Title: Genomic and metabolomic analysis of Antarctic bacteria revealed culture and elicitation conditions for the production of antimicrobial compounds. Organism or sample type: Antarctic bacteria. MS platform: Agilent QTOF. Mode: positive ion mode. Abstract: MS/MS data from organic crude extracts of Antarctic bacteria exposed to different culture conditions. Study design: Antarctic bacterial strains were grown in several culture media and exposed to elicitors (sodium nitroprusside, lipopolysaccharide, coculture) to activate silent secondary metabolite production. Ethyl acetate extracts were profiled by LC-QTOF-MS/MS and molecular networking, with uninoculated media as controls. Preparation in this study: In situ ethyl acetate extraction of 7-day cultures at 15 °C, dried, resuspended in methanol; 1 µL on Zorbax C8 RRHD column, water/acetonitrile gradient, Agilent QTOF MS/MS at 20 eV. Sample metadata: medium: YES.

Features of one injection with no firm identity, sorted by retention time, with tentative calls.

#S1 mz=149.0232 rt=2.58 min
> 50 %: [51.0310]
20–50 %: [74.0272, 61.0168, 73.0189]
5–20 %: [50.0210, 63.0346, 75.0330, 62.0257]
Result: Best ion formula, uncertain: C8H5O3+. Much of the strong signal is not assigned to this ion.

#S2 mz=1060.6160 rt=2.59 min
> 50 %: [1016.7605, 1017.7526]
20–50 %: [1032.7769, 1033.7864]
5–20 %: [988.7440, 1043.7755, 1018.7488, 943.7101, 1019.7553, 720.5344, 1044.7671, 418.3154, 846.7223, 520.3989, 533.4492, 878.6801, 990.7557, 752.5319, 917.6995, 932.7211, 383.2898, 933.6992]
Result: Best ion formula, uncertain: C52H91KN7O13+. Another ion of the same compound would help confirm this.

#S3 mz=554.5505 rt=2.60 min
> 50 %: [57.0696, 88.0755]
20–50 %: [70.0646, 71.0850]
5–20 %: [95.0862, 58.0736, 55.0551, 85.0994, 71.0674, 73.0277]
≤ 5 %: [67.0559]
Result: Fragment formulas: 95.0862 C7H11+, 85.0994 C6H13+, 73.0277 C3H5O2+, 71.0850 C5H11+, 57.0696 C4H9+, 55.0551 C4H7+. Best ion formula, uncertain: C35H72NO3+.

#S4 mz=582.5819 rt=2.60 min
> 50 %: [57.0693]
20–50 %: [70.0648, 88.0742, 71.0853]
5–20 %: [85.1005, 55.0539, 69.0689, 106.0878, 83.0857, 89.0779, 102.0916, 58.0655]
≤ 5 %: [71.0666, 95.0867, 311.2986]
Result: Candidate ion formulas, none certain: C37H76NO3+ (80% of fragment height). The first would be C37H75NO3 as [M+H]+. Under C37H76NO3+: assigned ions: 88.0742 C4H10NO+, 70.0648 C4H8N+, 57.0693 C4H9+.

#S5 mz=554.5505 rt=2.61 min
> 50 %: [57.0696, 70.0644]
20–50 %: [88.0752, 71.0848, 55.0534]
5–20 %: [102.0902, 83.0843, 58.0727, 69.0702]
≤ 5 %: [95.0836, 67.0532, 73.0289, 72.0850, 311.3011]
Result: Peaks explained: 83.0843 C6H11+, 71.0848 C5H11+, 57.0696 C4H9+, 55.0534 C4H7+. Best ion formula, uncertain: C35H72NO3+.

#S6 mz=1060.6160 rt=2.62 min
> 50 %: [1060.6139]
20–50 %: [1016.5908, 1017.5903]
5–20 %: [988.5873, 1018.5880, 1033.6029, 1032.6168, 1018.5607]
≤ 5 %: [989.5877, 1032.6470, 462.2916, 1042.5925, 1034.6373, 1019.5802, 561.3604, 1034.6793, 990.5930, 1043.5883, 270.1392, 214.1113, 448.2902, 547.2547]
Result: Neutral losses: HCN to 1033.6029, CO to 1032.6168.

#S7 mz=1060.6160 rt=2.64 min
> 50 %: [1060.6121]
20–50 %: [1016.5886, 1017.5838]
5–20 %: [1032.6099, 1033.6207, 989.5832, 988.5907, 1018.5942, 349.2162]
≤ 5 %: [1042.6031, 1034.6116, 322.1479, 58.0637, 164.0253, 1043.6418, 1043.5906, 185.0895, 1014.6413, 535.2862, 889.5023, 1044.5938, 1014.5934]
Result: Neutral losses: NH3 to 1043.5906, H2O to 1042.6031. Fragments with one fitting formula: 58.0637 C3H8N+.

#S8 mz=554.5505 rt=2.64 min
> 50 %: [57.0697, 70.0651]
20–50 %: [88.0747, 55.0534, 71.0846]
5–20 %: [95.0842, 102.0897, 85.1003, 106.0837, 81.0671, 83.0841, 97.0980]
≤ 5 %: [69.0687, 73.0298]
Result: Fragment formulas: 95.0842 C7H11+, 85.1003 C6H13+, 83.0841 C6H11+, 71.0846 C5H11+, 57.0697 C4H9+, 55.0534 C4H7+. Best ion formula, uncertain: C35H72NO3+.

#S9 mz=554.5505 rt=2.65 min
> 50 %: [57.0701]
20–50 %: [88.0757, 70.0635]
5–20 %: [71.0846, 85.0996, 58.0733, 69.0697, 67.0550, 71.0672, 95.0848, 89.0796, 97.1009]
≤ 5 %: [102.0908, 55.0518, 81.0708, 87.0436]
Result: Peaks explained: 85.0996 C6H13+, 71.0846 C5H11+, 69.0697 C5H9+, 57.0701 C4H9+. Best ion formula, uncertain: C35H72NO3+.

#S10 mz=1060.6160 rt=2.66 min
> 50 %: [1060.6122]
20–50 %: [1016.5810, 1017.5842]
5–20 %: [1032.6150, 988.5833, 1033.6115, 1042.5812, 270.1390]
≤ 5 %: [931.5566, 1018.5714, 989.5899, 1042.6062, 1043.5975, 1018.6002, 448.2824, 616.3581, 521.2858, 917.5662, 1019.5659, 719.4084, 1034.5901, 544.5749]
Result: Neutral losses: H2O to 1042.6062, HCN to 1033.6115, CO to 1032.6150, C3H6 to 1018.5714.

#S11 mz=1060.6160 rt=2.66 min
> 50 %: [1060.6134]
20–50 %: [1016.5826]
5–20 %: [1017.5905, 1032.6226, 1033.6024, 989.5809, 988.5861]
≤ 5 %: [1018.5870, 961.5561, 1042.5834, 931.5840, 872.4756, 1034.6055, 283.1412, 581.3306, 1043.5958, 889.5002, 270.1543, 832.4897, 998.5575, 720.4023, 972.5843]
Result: Neutral losses: HCN to 1033.6024, CO to 1032.6226.

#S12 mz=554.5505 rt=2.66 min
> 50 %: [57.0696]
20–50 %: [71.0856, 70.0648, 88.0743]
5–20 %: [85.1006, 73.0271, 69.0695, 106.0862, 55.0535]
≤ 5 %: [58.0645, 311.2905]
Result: Best ion formula, uncertain: C35H72NO3+.

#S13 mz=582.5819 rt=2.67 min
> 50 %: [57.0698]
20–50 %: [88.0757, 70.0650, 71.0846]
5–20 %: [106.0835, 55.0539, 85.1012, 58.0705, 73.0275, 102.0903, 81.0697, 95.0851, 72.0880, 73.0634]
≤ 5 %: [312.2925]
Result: Candidate ion formulas, none certain: C37H76NO3+ (78% of fragment height). The first would be C37H75NO3 as [M+H]+. Under C37H76NO3+: assigned ions: 88.0757 C4H10NO+, 57.0698 C4H9+.

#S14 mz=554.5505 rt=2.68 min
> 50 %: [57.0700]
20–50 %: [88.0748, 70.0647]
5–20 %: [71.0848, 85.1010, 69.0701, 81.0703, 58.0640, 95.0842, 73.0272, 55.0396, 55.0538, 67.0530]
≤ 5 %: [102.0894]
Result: Fragments: 71.0848 C5H11+, 57.0700 C4H9+. Best ion formula, uncertain: C35H72NO3+.

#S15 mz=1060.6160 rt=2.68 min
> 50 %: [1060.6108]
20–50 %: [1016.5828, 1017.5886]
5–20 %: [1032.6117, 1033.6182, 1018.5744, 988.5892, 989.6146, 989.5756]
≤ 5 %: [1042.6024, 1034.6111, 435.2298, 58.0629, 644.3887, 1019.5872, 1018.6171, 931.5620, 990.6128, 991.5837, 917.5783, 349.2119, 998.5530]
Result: Neutral losses: H2O to 1042.6024, C3H6 to 1018.5744.
